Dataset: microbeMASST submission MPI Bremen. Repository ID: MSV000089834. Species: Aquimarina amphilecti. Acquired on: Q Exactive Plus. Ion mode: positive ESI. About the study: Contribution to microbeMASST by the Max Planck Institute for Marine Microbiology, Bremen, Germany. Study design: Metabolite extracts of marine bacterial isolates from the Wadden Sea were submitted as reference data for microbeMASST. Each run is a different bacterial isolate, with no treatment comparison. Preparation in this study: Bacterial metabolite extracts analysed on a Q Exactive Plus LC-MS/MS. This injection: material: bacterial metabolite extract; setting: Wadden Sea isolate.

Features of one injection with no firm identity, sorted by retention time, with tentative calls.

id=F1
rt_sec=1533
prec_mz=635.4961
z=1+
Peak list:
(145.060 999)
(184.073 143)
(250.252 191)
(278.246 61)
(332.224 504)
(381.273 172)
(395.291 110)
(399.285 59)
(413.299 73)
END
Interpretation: C35H68N2NaO6+; most likely C35H68N2O6 as [M+Na]+. No structure assigned. This ion alone may not settle the call. (p = 0.82).
Peak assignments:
  399.285: C21H39N2O5+
  395.291: C22H39N2O4+
  278.246: C16H33NNaO+
  250.252: C17H32N+
  145.060: C5H9N2O3+

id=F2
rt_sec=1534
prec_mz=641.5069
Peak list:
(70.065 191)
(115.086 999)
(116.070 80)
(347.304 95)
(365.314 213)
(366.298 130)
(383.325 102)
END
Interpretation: [M+H]+ of C36H68N2O7; a weak lead is Topostin D (D640), CCCCCCCCCCCCCC(CC(=O)NCC(=O)NC(CO)C(=O)O)OC(=O)CCCCCCCCCCCC(C)C or something close to it. Class: Carboxylic acids and derivatives. (p = 0.51).
Peak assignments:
  383.325: C22H43N2O3+
  366.298: C22H40NO3+
  365.314: C22H41N2O2+
  347.304: C22H39N2O+
  116.070: C5H10NO2+
  115.086: C5H11N2O+
  70.065: C4H8N+

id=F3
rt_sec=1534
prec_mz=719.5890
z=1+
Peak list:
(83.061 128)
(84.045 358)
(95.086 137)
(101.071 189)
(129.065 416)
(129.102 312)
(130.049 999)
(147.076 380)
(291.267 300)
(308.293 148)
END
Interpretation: Ion formula probably C43H79N2O6+. (p = 0.69).
Peak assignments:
  308.293: C20H38NO+
  291.267: C20H35O+
  147.076: C5H11N2O3+
  130.049: C5H8NO3+
  129.102: C6H13N2O+
  129.065: C5H9N2O2+
  101.071: C4H9N2O+
  95.086: C7H11+
  84.045: C4H6NO+
  83.061: C4H7N2+
Structure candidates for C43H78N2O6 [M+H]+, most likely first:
  CCCCCCCCC=CCCCCCCCC(=O)OC(CCCCCCCC=CCCCCCCCC)CC(=O)NC(CCC(N)=O)C(=O)O (in silico) (0.11)
  CCCCCCCCC=CCCCCCCCC(=O)OC(C=CCCCCCCCC)CCCCCCCCC(=O)NC(CCC(N)=O)C(=O)O (in silico) (0.03)
  CCCCCCC=CCCCCCCCC(=O)OC(CCCC=CCCCCCCCC)CCCCCCCC(=O)NC(CCC(N)=O)C(=O)O (in silico) (0.03)
  other (0.83)

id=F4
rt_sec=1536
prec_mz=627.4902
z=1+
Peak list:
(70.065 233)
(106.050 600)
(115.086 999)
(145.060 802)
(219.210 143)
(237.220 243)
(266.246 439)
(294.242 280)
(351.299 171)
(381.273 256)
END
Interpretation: C35H67N2O7+; most likely C35H66N2O7 as [M+H]+. No structure assigned. (p = 0.99).
Peak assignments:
  381.273: C21H37N2O4+
  351.299: C21H39N2O2+
  294.242: C18H32NO2+
  266.246: C17H32NO+
  237.220: C16H29O+
  219.210: C16H27+
  145.060: C5H9N2O3+
  115.086: C5H11N2O+
  106.050: C3H8NO3+
  70.065: C4H8N+
Structure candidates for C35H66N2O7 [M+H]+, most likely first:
  NAGlySer 14:0/16:0, CCCCCCCCCCCCCC(=O)OC(CCCCCCCC)CCCCCCC(=O)NCC(=O)NC(CO)C(=O)O (0.09)
  CC(C)CCCCCCCCCCC(=O)OC(CCCCCCCCCCC(C)C)CC(=O)NCC(=O)NC(CO)C(=O)O (in silico) (0.05)
  CCCCCCCCCCCCCC(=O)OC(CCCCCCCCCCCCC)CC(=O)NCC(=O)NC(CO)C(=O)O (in silico) (0.03)
  other (0.83)

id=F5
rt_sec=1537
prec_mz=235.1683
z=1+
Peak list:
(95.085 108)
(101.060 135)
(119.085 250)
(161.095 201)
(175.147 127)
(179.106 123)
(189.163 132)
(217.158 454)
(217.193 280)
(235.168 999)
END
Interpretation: C15H23O2+; most likely C15H22O2 as [M+H]+. No structure assigned. (p = 0.87).
Peak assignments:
  235.168: C15H23O2+ precursor
  217.158: C15H21O+ (H2O lost)
  189.163: C14H21+ (CH2O2 lost)
  179.106: C11H15O2+ (C4H8 lost)
  175.147: C13H19+ (C2H4O2 lost)
  161.095: C11H13O+ (C4H10O lost)
  119.085: C9H11+ (C6H12O2 lost)
  101.060: C5H9O2+ (C10H14 lost)
  95.085: C7H11+ (C8H12O2 lost)

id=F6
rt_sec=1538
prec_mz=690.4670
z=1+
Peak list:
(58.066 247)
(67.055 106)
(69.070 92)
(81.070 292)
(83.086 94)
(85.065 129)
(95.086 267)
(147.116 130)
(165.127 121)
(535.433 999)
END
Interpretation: C36H69NO9P+; most likely C36H68NO9P as [M+H]+. No structure assigned. (p = 0.75).
Peak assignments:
  535.433: C33H59O5+ (C3H10NO4P lost)
  165.127: C11H17O+
  147.116: C11H15+
  95.086: C7H11+
  85.065: C5H9O+
  83.086: C6H11+
  81.070: C6H9+
  69.070: C5H9+
  67.055: C5H7+
  58.066: C3H8N+

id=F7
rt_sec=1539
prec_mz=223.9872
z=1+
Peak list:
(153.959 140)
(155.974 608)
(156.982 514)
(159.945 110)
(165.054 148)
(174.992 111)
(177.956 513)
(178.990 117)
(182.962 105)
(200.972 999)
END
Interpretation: Reads as inorganic or metal-containing ion. (p = 0.80)

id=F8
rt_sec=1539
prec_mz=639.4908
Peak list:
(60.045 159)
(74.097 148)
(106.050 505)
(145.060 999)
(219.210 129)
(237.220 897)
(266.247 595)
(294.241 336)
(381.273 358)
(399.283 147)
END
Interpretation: C36H67N2O7+; most likely C36H66N2O7 as [M+H]+. No structure assigned. Class: Carboxylic acids and derivatives. (p = 0.99).
Peak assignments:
  381.273: C21H37N2O4+
  294.241: C18H32NO2+
  266.247: C17H32NO+
  237.220: C16H29O+
  219.210: C16H27+
  145.060: C5H9N2O3+
  106.050: C3H8NO3+
  74.097: C4H12N+
  60.045: C2H6NO+
Structure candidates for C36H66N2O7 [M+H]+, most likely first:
  CC(C)CCCCCCCC=CCCC(=O)OC(CCCCCCCCCCC(C)C)CC(=O)NCC(=O)NC(CO)C(=O)O (0.30)
  CCCCCC=CCCCCCCCC(=O)OC(CCCCCCCC)CCCCCCC(=O)NCC(=O)NC(CO)C(=O)O (0.11)
  other (0.59)

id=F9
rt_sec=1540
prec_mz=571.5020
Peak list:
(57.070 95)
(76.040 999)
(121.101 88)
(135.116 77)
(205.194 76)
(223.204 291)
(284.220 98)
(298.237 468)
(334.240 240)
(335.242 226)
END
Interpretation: C33H67N2O5+; most likely C33H63NO5 as [M+NH4]+. No structure assigned. Class: Carboxylic acids and derivatives. A better scan would help confirm this. (p = 0.81).
Peak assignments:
  298.237: C17H32NO3+
  205.194: C15H25+
  135.116: C10H15+
  121.101: C9H13+
  76.040: C2H6NO2+
  57.070: C4H9+

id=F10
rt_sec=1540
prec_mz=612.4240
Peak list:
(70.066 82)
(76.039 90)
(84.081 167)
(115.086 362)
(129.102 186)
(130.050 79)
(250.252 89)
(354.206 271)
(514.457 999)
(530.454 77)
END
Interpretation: Small ions: 130.050 C5H8NO3+, 129.102 C6H13N2O+, 115.086 C5H11N2O+, 84.081 C5H10N+, 76.039 C2H6NO2+, 70.066 C4H8N+. Possible markers: 84.081 (lysine or pipecolate immonium).

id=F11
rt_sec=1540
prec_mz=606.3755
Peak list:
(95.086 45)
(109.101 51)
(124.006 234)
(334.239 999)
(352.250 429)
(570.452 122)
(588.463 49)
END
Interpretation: Composition C30H57NO9P+; not identified further. A better scan would help confirm this.

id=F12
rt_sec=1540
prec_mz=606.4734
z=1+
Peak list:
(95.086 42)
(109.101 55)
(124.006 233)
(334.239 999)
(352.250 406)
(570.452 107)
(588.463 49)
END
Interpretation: C33H68NO6S+; most likely C33H67NO6S as [M+H]+. No structure assigned. (p = 0.86).
Peak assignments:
  588.463: C33H66NO5S+ (H2O lost)
  570.452: C33H64NO4S+ (2 H2O lost)
  352.250: C17H38NO4S+
  334.239: C17H36NO3S+
  124.006: C2H6NO3S+
  109.101: C8H13+
  95.086: C7H11+
Structure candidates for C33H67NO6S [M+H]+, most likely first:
  CC(C)CCCCCCCCCCCC(O)C(=O)NC(CS(=O)(=O)O)C(O)CCCCCCCCCCCC(C)C (in silico) (0.07)
  CCCCCCCCCCCCCCC(O)C(=O)NC(CS(=O)(=O)O)C(O)CCCCCCCCCCCCCC (0.04)
  other (0.89)

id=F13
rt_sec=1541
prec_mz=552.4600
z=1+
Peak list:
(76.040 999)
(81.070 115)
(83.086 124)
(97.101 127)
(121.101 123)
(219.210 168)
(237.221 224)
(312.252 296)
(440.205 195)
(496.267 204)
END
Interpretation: C33H62NO5+; most likely C33H61NO5 as [M+H]+. No structure assigned. Class: Carboxylic acids and derivatives. (p = 0.97).
Peak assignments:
  312.252: C18H34NO3+
  237.221: C16H29O+
  219.210: C16H27+
  121.101: C9H13+
  97.101: C7H13+
  83.086: C6H11+
  81.070: C6H9+
  76.040: C2H6NO2+
Structure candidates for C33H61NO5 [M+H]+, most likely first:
  CC(C)CCCCCCCC=CCCC(=O)OC(CCCCCCCCCCC(C)C)CC(=O)NCC(=O)O (0.18)
  2-[8-[(Z)-pentadec-9-enoyl]oxyhexadecanoylamino]acetic acid, CCCCCC=CCCCCCCCC(=O)OC(CCCCCCCC)CCCCCCC(=O)NCC(=O)O (0.06)
  2-[8-[(Z)-hexadec-9-enoyl]oxypentadecanoylamino]acetic acid, CCCCCCC=CCCCCCCCC(=O)OC(CCCCCCC)CCCCCCC(=O)NCC(=O)O (0.03)
  other (0.73)

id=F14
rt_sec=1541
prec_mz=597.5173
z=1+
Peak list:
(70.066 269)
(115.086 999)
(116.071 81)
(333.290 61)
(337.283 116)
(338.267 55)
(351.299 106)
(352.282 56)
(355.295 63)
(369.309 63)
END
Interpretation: C35H69N2O5+; most likely C35H68N2O5 as [M+H]+. No structure assigned. (p = 0.99).
Peak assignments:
  355.295: C20H39N2O3+
  337.283: C20H37N2O2+
  116.071: C5H10NO2+
  115.086: C5H11N2O+
  70.066: C4H8N+
Structure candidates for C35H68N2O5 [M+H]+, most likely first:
  CCCCCCCCCCCCC(CC(=O)NC(CCCN)C(=O)O)OC(=O)CCCCCCCCCCCC(C)C (in silico) (0.10)
  CC(C)CCCCCCCCCCCC(=O)OC(CCCCCCCCCC(C)C)CC(=O)NC(CCCN)C(=O)O (in silico) (0.05)
  CCCCCCCCCCCCCCC(=O)OC(CCCCCCC)CCCCCCC(=O)NC(CCCN)C(=O)O (0.03)
  5-amino-2-(9-undecanoyloxynonadecanoylamino)pentanoic acid, CCCCCCCCCCC(=O)OC(CCCCCCCCCC)CCCCCCCC(=O)NC(CCCN)C(=O)O (0.03)
  other (0.79)

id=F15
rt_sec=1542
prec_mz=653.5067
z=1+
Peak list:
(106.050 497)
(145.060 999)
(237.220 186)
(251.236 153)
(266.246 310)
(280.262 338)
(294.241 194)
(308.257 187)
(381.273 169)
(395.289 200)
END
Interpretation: C37H69N2O7+; most likely C37H68N2O7 as [M+H]+. No structure assigned. Class: Carboxylic acids and derivatives. (p = 0.99).
Peak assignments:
  395.289: C22H39N2O4+
  381.273: C21H37N2O4+
  308.257: C19H34NO2+
  294.241: C18H32NO2+
  280.262: C18H34NO+
  266.246: C17H32NO+
  251.236: C17H31O+
  237.220: C16H29O+
  145.060: C5H9N2O3+
  106.050: C3H8NO3+
Structure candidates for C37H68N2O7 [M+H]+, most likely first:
  CC(C)CCCCCCCC=CCCC(=O)OC(CCCCCCCCCCCC(C)C)CC(=O)NCC(=O)NC(CO)C(=O)O (0.20)
  CCCCCCC=CCCCCCCCC(=O)OC(CCCCCCCC)CCCCCCC(=O)NCC(=O)NC(CO)C(=O)O (0.16)
  other (0.64)
